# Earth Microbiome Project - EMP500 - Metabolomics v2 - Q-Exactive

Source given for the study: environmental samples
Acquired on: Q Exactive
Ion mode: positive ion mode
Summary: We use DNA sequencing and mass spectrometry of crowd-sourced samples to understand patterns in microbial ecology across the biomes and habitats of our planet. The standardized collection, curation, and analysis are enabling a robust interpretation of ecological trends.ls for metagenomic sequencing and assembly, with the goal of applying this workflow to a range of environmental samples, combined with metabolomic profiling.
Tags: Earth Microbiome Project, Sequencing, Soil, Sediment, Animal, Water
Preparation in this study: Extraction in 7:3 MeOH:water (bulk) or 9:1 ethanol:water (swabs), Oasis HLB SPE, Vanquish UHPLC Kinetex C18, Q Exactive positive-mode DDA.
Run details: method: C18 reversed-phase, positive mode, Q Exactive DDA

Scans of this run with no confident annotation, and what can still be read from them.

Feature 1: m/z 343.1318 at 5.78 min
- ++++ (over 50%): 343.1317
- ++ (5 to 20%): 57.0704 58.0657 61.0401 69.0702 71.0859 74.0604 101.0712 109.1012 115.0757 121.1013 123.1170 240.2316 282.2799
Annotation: Fragments with one fitting formula: 123.1170 C9H15+, 121.1013 C9H13+, 115.0757 C6H11O2+, 109.1012 C8H13+, 101.0712 C4H9N2O+, 74.0604 C3H8NO+, 71.0859 C5H11+, 69.0702 C5H9+, 58.0657 C3H8N+, 57.0704 C4H9+.

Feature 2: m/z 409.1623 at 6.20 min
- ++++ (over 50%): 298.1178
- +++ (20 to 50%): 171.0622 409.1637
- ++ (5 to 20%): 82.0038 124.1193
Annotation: Ion formula probably C22H26NaO6+.
Annotated peaks: 171.0622 C6H12NaO4+; 298.1178 C16H19NaO4+•; 409.1637 C22H26NaO6+ precursor

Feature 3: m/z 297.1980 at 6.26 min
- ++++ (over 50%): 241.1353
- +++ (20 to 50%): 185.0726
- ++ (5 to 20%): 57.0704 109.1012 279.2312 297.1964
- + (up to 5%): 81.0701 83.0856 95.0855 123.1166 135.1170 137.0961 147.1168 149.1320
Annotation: Losses from the precursor: C4H8 to 241.1353. Fragments with one fitting formula: 109.1012 C8H13+, 57.0704 C4H9+. Ranked ion formulas (unconfirmed): C17H30O2P+ (score 0.09, explains 95%).

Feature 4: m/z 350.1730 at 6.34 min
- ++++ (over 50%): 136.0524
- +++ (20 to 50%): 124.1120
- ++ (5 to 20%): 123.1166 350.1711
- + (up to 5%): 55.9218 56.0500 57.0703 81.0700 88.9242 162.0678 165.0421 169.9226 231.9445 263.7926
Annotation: Fragments with one fitting formula: 124.1120 C8H14N+, 123.1166 C9H15+. Ranked ion formulas (unconfirmed): C15H29NO6P+ (score 0.19, explains 73%); C20H25NNaO3+ (score 0.08, explains 73%).

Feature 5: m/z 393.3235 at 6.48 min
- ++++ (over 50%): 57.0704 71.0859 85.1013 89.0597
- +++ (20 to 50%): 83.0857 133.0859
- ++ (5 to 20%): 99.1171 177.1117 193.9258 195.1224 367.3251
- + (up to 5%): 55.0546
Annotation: [M+H]+ of C21H44O6; a weak lead is 2-[2-[2-[2-(2-undecoxyethoxy)ethoxy]ethoxy]ethoxy]ethanol, CCCCCCCCCCCOCCOCCOCCOCCOCCO or something close to it. Class: Organooxygen compounds.
Ranked candidates for C21H44O6 [M+H]+: 2-[2-[2-[2-(2-undecoxyethoxy)ethoxy]ethoxy]ethoxy]ethanol, CCCCCCCCCCCOCCOCCOCCOCCOCCO: 69%; not listed: 31%
Annotated peaks: 55.0546 C4H7+; 57.0704 C4H9+; 71.0859 C5H11+; 83.0857 C6H11+; 85.1013 C6H13+; 99.1171 C7H15+; 195.1224 C8H19O5+

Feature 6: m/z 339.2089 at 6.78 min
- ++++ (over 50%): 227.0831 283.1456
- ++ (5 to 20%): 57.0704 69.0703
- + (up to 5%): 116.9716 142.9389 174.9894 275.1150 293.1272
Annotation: Losses from the precursor: C4H8 to 283.1456. Fragments with one fitting formula: 69.0703 C5H9+, 57.0704 C4H9+. Ranked ion formulas (unconfirmed): C20H32ClO2+ (score 0.38, explains 67%).

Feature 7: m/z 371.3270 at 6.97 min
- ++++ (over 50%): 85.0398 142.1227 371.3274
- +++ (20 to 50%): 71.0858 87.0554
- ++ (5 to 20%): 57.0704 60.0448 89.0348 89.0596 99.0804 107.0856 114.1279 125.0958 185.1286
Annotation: Ion formula probably C21H43N2O3+.
Annotated peaks: 57.0704 C4H9+; 60.0448 C2H6NO+; 71.0858 C5H11+; 85.0398 C3H5N2O+; 87.0554 C3H7N2O+; 89.0348 C2H5N2O2+; 99.0804 C6H11O+; 107.0856 C8H11+; 114.1279 C7H16N+; 125.0958 C8H13O+; 142.1227 C8H16NO+; 185.1286 C9H17N2O2+; 371.3274 C21H43N2O3+ precursor

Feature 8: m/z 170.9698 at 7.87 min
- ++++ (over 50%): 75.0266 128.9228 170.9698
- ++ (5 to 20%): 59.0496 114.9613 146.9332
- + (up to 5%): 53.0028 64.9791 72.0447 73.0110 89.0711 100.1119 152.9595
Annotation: Ion formula probably C3H8O2PS2+.

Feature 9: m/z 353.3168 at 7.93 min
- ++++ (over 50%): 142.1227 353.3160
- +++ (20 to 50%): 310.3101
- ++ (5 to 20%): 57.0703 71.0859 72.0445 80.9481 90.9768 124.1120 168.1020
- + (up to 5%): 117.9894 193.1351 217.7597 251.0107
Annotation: Ion formula probably C21H41N2O2+.
Annotated peaks: 57.0703 C4H9+; 71.0859 C5H11+; 72.0445 C3H6NO+; 124.1120 C8H14N+; 142.1227 C8H16NO+; 168.1020 C9H14NO2+; 310.3101 C20H40NO+ (loss of HNCO); 353.3160 C21H41N2O2+ precursor

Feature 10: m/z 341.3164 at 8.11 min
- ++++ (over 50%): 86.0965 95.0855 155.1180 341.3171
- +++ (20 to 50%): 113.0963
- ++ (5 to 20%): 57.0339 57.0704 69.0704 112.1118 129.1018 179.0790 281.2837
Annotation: Ion formula probably C20H41N2O2+.
Ranked candidates for C20H40N2O2 [M+H]+: N-[(2S)-1-amino-4-methyl-1-oxopentan-2-yl]tetradecanamide, CCCCCCCCCCCCCC(=O)NC(CC(C)C)C(N)=O: 27%; CC(C)CCC(CC(=O)NCCCN(C)C)C1CCOC(C)(C)C1: 6%; not listed: 67%
Annotated peaks: 57.0339 C3H5O+; 57.0704 C4H9+; 69.0704 C5H9+; 86.0965 C5H12N+; 95.0855 C7H11+; 112.1118 C7H14N+; 113.0963 C7H13O+; 129.1018 C6H13N2O+; 155.1180 C8H15N2O+; 281.2837 C19H37O+ (loss of CH4N2O); 341.3171 C20H41N2O2+ precursor
